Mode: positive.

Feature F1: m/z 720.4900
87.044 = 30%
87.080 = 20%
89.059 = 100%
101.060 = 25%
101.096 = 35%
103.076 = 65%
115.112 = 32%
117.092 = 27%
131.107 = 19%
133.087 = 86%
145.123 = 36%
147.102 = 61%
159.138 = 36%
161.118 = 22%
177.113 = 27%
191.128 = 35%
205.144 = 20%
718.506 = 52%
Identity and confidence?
Low-mass fragments fit 89.059 C4H9O2+, 87.044 C4H7O2+. Often a marker: 89.059 (polyethylene glycol unit); isomers are possible. Candidate ion formulas, none certain: C37H70NO12+, score 0.10. Retention time: 123 s. Collision energy 20.

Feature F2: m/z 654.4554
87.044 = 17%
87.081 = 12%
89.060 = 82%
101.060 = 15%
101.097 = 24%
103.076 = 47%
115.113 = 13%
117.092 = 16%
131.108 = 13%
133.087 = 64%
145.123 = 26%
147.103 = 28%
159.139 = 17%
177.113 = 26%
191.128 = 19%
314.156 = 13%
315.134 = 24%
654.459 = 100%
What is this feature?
Low-mass fragments fit 89.060 C4H9O2+, 87.044 C4H7O2+. Often a marker: 89.060 (polyethylene glycol unit); isomers are possible. Candidate ion formulas, none certain: C36H64NO9+, score 0.16. The spectrum may be mixed. Retention time: 122 s. Collision energy 20.

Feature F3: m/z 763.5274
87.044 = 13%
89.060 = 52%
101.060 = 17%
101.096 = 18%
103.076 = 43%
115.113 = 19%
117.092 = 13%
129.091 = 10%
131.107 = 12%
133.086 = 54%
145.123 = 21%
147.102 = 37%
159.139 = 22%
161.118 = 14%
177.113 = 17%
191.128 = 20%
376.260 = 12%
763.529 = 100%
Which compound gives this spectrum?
Likely multiply charged ion. This ion alone may not settle the call. Estimated probability 0.90. The spectrum may be mixed. Retention time: 124 s. Collision energy 20.

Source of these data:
Sample origin: Homo sapiens
Mass spectrometer: Bruker Impact II QqTOF
Study design: Serum metabolomics of adults with NAFLD-related cirrhosis, grouped as compensated or decompensated at baseline. The study asks whether serum metabolic signatures support gut microbial signatures of hepatic decompensation.
Clinical group: decompensated NAFLD-related cirrhosis
Method: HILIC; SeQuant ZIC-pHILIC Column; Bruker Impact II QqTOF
Material: serum
This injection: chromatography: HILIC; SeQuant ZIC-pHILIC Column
Data set: Cirrhosis-related metabolomics study
